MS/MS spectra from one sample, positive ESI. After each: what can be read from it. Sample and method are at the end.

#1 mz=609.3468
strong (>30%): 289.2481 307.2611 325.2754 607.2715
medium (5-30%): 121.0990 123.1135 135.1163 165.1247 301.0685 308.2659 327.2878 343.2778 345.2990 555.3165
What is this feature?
Low-mass fragments fit 135.1163 C10H15+. No confident formula. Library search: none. Elutes at 209 s.

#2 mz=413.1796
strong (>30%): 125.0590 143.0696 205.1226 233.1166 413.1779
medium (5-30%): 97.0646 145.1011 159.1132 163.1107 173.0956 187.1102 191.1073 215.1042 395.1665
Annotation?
Ion formula C20H29O9+; adduct and structure open. A better scan would help confirm this. Confidence 0.98. Elutes at 210 s.
Assigned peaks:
- 413.1779: C20H29O9+ (precursor)
- 395.1665: C20H27O8+
- 233.1166: C14H17O3+
- 215.1042: C14H15O2+
- 187.1102: C13H15O+
- 173.0956: C12H13O+
- 163.1107: C11H15O+
- 145.1011: C11H13+
- 143.0696: C7H11O3+
- 125.0590: C7H9O2+
- 97.0646: C6H9O+

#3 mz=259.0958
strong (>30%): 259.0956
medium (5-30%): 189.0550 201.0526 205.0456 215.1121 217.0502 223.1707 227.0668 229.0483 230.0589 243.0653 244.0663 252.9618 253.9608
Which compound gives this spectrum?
Ion formula C15H15O4+; adduct and structure open. Elutes at 211 s.

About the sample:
Species: Citrus sinensis
Mass spectrometer: maXis 4G
Preparation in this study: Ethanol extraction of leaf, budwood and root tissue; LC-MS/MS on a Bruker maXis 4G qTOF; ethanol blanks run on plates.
This injection: setting: orchard grove; disease rating: 3.5; strain: Parson Brown scion; extract: ethanol; health: Sick; genotype: rootstock Sour Orange; material: Roots
Study: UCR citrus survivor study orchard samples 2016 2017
